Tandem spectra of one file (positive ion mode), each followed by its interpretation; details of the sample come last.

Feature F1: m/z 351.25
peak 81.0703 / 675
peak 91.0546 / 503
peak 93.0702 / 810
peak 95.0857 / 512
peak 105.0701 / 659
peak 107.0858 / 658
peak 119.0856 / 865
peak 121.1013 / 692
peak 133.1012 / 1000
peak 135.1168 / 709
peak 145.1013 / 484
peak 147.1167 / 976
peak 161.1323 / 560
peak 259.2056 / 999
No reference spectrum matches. No confident formula. Small ions: 147.1167 C11H15+, 145.1013 C11H13+, 135.1168 C10H15+, 133.1012 C10H13+, 119.0856 C9H11+, 107.0858 C8H11+, 105.0701 C8H9+, 95.0857 C7H11+, 93.0702 C7H9+, 91.0546 C7H7+, 81.0703 C6H9+. Commonly read as 91.0546 (benzyl or tropylium), though other structures fit. Observed at 6.4 min.

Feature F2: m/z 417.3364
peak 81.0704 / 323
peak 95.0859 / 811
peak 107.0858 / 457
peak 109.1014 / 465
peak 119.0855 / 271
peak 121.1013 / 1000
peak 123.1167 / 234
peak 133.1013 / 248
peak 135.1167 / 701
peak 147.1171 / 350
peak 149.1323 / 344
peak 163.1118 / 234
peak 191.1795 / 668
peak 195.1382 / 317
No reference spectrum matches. No confident formula. Small ions: 163.1118 C11H15O+, 149.1323 C11H17+, 147.1171 C11H15+, 135.1167 C10H15+, 133.1013 C10H13+, 123.1167 C9H15+, 119.0855 C9H11+, 109.1014 C8H13+, 107.0858 C8H11+, 95.0859 C7H11+, 81.0704 C6H9+. Observed at 6.4 min.

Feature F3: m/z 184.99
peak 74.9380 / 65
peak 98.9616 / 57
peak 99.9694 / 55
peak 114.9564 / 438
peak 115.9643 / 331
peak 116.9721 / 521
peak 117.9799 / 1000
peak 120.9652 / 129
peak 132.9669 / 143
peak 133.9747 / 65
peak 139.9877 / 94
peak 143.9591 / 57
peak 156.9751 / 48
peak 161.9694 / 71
Reads as inorganic or metal-containing ion. Estimated probability 0.80. Observed at 6.5 min.

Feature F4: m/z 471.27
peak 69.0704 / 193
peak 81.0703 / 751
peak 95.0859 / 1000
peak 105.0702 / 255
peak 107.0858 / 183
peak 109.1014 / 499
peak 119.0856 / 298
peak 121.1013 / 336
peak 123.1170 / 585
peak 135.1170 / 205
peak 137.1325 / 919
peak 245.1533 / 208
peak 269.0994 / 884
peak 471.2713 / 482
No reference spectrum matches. No confident formula. Small ions: 137.1325 C10H17+, 135.1170 C10H15+, 123.1170 C9H15+, 119.0856 C9H11+, 109.1014 C8H13+, 107.0858 C8H11+, 105.0702 C8H9+, 95.0859 C7H11+, 81.0703 C6H9+, 69.0704 C5H9+. Observed at 6.5 min.

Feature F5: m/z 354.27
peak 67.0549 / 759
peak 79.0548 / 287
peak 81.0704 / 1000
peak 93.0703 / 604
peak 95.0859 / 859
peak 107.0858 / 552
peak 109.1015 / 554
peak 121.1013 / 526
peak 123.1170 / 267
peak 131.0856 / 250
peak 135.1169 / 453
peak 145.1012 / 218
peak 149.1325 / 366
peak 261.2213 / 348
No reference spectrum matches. No confident formula. Small ions: 149.1325 C11H17+, 145.1012 C11H13+, 135.1169 C10H15+, 131.0856 C10H11+, 123.1170 C9H15+, 109.1015 C8H13+, 107.0858 C8H11+, 95.0859 C7H11+, 93.0703 C7H9+, 81.0704 C6H9+, 79.0548 C6H7+, 67.0549 C5H7+. Observed at 6.5 min.

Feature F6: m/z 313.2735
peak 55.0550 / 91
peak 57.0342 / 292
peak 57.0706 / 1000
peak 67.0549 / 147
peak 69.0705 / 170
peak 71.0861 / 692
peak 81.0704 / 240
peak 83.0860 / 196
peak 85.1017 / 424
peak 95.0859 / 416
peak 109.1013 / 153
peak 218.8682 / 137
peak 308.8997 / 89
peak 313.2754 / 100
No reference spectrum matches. No confident formula. Small ions: 109.1013 C8H13+, 95.0859 C7H11+, 85.1017 C6H13+, 83.0860 C6H11+, 81.0704 C6H9+, 71.0861 C5H11+, 67.0549 C5H7+. Observed at 6.5 min.

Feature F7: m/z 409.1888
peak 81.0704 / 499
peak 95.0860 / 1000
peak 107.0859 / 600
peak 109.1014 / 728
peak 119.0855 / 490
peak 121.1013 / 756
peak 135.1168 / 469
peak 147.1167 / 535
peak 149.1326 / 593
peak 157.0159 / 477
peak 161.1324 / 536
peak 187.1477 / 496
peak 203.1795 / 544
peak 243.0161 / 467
Reads as metal adduct ion. A better scan would help confirm this. Estimated probability 0.70. Observed at 6.6 min.

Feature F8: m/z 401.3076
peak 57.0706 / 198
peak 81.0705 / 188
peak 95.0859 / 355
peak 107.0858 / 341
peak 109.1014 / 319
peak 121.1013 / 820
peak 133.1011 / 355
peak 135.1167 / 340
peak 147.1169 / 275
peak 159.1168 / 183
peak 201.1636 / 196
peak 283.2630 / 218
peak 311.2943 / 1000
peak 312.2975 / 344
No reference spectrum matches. No confident formula. Small ions: 159.1168 C12H15+, 147.1169 C11H15+, 135.1167 C10H15+, 133.1011 C10H13+, 109.1014 C8H13+, 107.0858 C8H11+, 95.0859 C7H11+, 81.0705 C6H9+. Observed at 6.6 min.

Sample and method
Organism: Euphorbiaceae
Mass spectrometer: Q-Exactive Plus
Preparation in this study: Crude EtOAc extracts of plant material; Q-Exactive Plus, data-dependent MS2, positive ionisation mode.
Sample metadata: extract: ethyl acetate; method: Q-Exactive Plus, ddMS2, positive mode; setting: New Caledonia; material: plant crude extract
Data set: New Caledonian Euphorbiaceae part1
